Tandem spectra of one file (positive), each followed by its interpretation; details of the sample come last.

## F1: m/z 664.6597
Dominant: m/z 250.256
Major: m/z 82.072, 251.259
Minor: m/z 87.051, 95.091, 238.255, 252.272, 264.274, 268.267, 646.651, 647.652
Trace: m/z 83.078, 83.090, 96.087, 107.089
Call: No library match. Candidate ion formulas, none certain: C43H86NO3+ (32% of fragment height). The first would be C43H85NO3 as [M+H]+. If C43H86NO3+: peaks explained: 646.651 C43H84NO2+, 252.272 C17H34N+, 250.256 C17H32N+, 238.255 C16H32N+. RT 8.0 min.

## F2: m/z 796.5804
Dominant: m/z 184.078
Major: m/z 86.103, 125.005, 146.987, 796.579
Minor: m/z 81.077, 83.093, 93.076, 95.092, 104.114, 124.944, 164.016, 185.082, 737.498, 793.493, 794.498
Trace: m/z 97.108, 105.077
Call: Ion formula probably C45H83NO8P+. RT 8.7 min.
Assigned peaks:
  184.078 C12H10NO+

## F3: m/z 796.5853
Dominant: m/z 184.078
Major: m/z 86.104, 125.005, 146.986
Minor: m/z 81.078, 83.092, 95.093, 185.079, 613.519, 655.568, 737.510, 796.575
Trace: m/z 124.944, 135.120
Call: Ion formula probably C45H83NO8P+. RT 8.7 min.
Assigned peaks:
  737.510 C42H74O8P+ (C3H9N lost)
  655.568 C43H75O4+
  184.078 C12H10NO+
  146.986 C4H4O4P+

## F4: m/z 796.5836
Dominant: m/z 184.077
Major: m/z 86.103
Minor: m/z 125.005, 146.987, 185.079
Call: Ion formula probably C45H83NO8P+. RT 8.8 min.
Assigned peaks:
  184.077 C12H10NO+

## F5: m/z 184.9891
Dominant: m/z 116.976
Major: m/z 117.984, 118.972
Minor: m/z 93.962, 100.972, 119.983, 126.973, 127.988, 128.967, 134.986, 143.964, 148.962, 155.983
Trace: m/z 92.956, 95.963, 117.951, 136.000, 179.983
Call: Reads as inorganic or metal-containing ion. RT 8.8 min.

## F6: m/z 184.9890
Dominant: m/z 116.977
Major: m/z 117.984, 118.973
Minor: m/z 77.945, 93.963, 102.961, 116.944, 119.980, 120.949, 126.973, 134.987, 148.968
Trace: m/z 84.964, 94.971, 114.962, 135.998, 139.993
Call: Reads as inorganic or metal-containing ion. RT 8.8 min.

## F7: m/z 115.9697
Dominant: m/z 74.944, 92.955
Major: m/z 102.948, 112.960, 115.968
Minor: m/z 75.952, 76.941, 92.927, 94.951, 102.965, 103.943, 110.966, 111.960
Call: Reads as inorganic or metal-containing ion. RT 8.8 min.

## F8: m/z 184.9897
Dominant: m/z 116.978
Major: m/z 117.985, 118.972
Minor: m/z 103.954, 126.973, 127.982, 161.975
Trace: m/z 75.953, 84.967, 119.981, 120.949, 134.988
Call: Reads as inorganic or metal-containing ion. RT 8.8 min.

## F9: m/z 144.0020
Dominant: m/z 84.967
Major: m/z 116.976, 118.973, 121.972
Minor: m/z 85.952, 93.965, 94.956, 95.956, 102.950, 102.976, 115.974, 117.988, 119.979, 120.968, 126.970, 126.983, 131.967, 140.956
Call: Reads as inorganic or metal-containing ion. RT 8.8 min.

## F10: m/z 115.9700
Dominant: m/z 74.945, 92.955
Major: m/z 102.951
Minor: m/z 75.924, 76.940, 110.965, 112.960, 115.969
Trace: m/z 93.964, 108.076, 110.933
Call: Reads as inorganic or metal-containing ion. RT 8.8 min.

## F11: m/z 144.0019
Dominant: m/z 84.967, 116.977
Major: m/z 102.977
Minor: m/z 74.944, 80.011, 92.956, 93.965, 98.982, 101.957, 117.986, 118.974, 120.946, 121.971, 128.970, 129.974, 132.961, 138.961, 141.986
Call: Reads as inorganic or metal-containing ion. RT 8.8 min.

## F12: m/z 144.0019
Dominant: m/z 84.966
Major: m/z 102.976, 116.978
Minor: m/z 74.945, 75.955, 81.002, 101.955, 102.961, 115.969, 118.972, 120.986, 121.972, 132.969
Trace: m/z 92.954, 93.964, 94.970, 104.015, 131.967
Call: Reads as inorganic or metal-containing ion. RT 8.9 min.

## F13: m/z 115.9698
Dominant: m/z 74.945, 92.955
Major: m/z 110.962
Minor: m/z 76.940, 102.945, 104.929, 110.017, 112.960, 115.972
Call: Reads as inorganic or metal-containing ion. RT 8.9 min.

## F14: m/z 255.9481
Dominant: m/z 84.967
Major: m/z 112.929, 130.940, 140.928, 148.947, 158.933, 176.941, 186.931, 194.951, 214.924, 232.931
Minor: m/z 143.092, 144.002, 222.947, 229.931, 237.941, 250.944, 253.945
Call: Reads as inorganic or metal-containing ion. A better scan would help confirm this. RT 8.9 min.

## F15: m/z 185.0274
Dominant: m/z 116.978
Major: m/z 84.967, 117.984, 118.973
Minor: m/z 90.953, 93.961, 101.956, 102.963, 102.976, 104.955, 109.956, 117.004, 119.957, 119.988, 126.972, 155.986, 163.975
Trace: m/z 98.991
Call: Reads as inorganic or metal-containing ion. RT 8.9 min.

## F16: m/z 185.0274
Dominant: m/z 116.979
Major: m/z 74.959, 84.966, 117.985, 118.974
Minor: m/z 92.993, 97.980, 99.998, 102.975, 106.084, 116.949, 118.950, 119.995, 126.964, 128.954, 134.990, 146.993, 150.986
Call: Reads as inorganic or metal-containing ion. A better scan would help confirm this. RT 9.0 min.

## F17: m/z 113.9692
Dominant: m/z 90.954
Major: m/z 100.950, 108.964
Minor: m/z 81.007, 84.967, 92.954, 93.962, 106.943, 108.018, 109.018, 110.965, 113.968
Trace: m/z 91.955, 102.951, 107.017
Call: Reads as inorganic or metal-containing ion. A better scan would help confirm this. RT 9.0 min.

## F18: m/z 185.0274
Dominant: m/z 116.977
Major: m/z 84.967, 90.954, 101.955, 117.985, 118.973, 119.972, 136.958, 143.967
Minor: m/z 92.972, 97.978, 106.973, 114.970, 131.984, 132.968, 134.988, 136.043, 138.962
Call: Reads as inorganic or metal-containing ion. A better scan would help confirm this. RT 9.0 min.

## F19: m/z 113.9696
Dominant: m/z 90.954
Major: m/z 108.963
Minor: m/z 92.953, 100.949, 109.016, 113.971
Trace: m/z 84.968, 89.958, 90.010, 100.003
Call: Reads as inorganic or metal-containing ion. A better scan would help confirm this. RT 9.0 min.

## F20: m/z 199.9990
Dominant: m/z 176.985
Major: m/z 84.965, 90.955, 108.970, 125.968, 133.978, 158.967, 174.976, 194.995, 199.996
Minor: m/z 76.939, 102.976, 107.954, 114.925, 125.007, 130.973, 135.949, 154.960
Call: Reads as inorganic or metal-containing ion. A better scan would help confirm this. RT 9.0 min.

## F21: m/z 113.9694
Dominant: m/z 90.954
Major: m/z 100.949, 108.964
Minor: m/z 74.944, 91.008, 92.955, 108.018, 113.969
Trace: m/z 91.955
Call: Reads as inorganic or metal-containing ion. A better scan would help confirm this. RT 9.0 min.

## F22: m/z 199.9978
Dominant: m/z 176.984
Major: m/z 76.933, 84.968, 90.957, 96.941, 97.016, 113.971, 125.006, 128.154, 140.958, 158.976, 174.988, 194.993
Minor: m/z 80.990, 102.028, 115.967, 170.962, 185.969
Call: Reads as inorganic or metal-containing ion. A better scan would help confirm this. RT 9.0 min.

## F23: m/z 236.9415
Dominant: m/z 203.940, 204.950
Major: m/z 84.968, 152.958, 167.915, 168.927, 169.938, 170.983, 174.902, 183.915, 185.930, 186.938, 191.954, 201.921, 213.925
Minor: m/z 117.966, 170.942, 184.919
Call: Reads as inorganic or metal-containing ion. A better scan would help confirm this. RT 9.2 min.

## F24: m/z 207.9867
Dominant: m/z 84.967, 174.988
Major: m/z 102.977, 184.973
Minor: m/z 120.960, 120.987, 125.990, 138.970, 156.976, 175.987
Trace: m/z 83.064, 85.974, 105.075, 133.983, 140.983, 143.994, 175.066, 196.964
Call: Reads as inorganic or metal-containing ion. RT 9.2 min.

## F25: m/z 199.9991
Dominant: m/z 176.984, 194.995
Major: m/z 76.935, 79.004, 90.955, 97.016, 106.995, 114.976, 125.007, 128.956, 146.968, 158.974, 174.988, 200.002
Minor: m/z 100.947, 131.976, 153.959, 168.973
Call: Reads as inorganic or metal-containing ion. A better scan would help confirm this. RT 9.2 min.

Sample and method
Organism: Mus musculus
Mass spectrometer: impact
Sample: material: ear tissue, lesion-adjacent edge or matched edge; extract: organic (dichloromethane:methanol 3:1); time: 8 weeks post-infection; treatment: Leishmania major infection
Data set: Leishmania major ear infection Apr 2017
Tags: cutaneous leishmaniasis, ear
